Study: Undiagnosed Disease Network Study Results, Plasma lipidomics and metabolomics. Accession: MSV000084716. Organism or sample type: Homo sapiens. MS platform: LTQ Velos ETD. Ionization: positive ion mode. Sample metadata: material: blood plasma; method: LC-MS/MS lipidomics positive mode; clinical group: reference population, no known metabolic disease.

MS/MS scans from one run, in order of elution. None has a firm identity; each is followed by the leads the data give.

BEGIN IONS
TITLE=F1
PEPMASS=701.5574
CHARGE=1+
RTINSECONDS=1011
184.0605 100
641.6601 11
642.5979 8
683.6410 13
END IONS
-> Tentative composition C39H78N2O6P+.

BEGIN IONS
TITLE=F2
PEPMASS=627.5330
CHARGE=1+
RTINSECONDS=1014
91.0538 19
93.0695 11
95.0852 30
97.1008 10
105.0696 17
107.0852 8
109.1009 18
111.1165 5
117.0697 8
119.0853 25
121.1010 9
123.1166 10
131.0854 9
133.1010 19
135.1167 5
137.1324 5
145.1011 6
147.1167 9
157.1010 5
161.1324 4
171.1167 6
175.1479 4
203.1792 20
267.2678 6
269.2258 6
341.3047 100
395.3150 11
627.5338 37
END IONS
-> Tentative composition C41H71O4+.
Assigned peaks: 627.5338 C41H71O4+ precursor; 395.3150 C24H43O4+; 341.3047 C21H41O3+; 269.2258 C20H29+; 267.2678 C18H35O+; 203.1792 C15H23+; 175.1479 C13H19+; 171.1167 C13H15+; 161.1324 C12H17+; 157.1010 C12H13+; 147.1167 C11H15+; 145.1011 C11H13+; 137.1324 C10H17+; 135.1167 C10H15+; 133.1010 C10H13+; 131.0854 C10H11+; 123.1166 C9H15+; 121.1010 C9H13+; 119.0853 C9H11+; 117.0697 C9H9+; 111.1165 C8H15+; 109.1009 C8H13+; 107.0852 C8H11+; 105.0696 C8H9+; 97.1008 C7H13+; 95.0852 C7H11+; 93.0695 C7H9+; 91.0538 C7H7+

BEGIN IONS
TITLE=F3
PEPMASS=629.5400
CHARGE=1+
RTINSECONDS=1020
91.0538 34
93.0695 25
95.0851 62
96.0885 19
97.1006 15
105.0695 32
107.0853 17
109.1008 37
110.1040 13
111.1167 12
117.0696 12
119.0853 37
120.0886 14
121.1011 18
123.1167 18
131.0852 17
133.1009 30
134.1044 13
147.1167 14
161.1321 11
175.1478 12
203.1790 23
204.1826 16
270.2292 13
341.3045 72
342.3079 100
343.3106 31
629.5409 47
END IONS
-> Tentative composition C41H71O4+. What was isolated is the M+2 isotope of that ion.

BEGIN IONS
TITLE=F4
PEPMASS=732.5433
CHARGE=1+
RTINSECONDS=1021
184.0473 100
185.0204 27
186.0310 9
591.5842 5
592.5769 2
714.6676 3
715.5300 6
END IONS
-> Tentative composition C40H77NO8P+. What was isolated is the M+2 isotope of that ion.

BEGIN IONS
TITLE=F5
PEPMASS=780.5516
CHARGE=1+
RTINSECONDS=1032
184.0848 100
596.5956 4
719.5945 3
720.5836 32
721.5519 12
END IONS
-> Tentative composition C44H79NO8P+. This scan alone may not settle the call.
Assigned peaks: 721.5519 C43H78O6P+ loss of CHNO2

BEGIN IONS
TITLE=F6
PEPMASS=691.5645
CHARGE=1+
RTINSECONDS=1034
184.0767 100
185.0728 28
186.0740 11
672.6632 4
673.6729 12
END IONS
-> Likely inorganic or metal-containing ion. This scan alone may not settle the call.

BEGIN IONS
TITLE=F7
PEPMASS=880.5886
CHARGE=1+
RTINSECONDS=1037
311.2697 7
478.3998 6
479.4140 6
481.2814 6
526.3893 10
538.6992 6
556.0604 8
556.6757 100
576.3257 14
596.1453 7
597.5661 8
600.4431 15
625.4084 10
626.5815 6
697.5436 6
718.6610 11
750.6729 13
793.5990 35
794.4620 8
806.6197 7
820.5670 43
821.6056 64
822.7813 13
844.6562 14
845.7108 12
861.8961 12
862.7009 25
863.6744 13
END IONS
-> Tentative composition C45H87NO13P+.

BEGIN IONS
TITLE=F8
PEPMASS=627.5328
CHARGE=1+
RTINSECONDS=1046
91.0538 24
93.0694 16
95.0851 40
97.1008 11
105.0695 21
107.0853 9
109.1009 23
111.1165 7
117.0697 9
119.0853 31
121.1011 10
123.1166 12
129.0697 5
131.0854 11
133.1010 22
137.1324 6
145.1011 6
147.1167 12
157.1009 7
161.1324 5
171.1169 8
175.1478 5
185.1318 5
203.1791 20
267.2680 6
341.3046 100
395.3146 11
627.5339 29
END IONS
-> Tentative composition C41H71O4+.
Assigned peaks: 627.5339 C41H71O4+ precursor; 395.3146 C24H43O4+; 341.3046 C21H41O3+; 267.2680 C18H35O+; 203.1791 C15H23+; 185.1318 C14H17+; 175.1478 C13H19+; 171.1169 C13H15+; 161.1324 C12H17+; 157.1009 C12H13+; 147.1167 C11H15+; 145.1011 C11H13+; 137.1324 C10H17+; 133.1010 C10H13+; 131.0854 C10H11+; 129.0697 C10H9+; 123.1166 C9H15+; 121.1011 C9H13+; 119.0853 C9H11+; 117.0697 C9H9+; 111.1165 C8H15+; 109.1009 C8H13+; 107.0853 C8H11+; 105.0695 C8H9+; 97.1008 C7H13+; 95.0851 C7H11+; 93.0694 C7H9+; 91.0538 C7H7+

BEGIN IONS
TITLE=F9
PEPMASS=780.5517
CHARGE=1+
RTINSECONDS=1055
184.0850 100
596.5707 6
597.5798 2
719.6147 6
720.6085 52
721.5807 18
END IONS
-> Tentative composition C44H79NO8P+.

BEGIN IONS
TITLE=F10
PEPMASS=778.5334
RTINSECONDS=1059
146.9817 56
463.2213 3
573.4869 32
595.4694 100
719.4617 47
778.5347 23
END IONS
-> Tentative composition C42H78NNaO8P+.
Assigned peaks: 778.5347 C42H78NNaO8P+ precursor; 719.4617 C39H69NaO8P+ loss of C3H9N; 573.4869 C37H65O4+; 146.9817 C2H5NaO4P+

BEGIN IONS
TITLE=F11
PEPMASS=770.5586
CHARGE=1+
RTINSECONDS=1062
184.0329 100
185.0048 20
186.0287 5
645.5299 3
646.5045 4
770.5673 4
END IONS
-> Tentative composition C43H79NO8P+. What was isolated is the M+2 isotope of that ion.

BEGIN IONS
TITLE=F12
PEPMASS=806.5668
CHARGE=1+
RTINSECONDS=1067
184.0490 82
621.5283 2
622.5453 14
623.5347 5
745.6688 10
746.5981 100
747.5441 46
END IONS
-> Tentative composition C46H81NO8P+.

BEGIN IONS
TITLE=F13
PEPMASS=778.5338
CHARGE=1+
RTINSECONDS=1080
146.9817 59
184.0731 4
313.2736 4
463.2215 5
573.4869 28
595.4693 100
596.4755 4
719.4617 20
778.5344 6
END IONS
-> Tentative composition C42H78NNaO8P+.
Assigned peaks: 778.5344 C42H78NNaO8P+ precursor; 719.4617 C39H69NaO8P+ loss of C3H9N; 573.4869 C37H65O4+; 463.2215 C23H37NaO6P+; 313.2736 C19H37O3+; 146.9817 C2H5NaO4P+

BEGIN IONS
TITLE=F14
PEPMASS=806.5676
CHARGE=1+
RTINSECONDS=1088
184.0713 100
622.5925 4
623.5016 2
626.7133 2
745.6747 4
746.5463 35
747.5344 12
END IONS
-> The ion is C46H81NO8P+.

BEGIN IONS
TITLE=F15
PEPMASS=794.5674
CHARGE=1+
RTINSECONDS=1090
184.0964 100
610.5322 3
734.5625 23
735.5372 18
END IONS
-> Likely formula C45H80NO8P ([M+H]+, ion C45H81NO8P+). This scan alone may not settle the call.
Assigned peaks: 734.5625 C44H79O6P+•; 184.0964 C9H14NO3+

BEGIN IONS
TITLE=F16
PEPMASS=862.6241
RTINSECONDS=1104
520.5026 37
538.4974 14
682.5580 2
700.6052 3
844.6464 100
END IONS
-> The ion is C46H88NO13+. This scan alone may not settle the call. Some main peaks are unassigned, so the spectrum may be mixed.

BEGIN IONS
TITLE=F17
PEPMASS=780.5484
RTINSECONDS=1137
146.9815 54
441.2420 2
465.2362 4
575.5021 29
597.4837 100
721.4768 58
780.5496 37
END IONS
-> Likely formula C42H80NO8P ([M+Na]+, ion C42H80NNaO8P+). Likely class: Glycerophospholipids.
Assigned peaks: 780.5496 C42H80NNaO8P+ precursor; 721.4768 C39H71NaO8P+ loss of C3H9N; 146.9815 C2H5NaO4P+

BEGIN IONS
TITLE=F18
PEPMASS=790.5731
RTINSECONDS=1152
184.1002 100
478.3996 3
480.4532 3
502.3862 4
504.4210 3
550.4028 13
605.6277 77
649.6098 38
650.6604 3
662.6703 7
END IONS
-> Tentative composition C46H81NO7P+. This scan alone may not settle the call.

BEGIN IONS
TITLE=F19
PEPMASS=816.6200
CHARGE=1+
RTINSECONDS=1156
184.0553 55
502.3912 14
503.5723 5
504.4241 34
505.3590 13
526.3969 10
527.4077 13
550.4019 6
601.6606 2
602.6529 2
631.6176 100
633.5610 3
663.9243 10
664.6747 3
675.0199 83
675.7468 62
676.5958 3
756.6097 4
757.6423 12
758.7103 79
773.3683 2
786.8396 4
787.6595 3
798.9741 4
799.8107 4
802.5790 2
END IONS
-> Tentative composition C44H87N3O8P+. Another ion of the same compound would help confirm this.
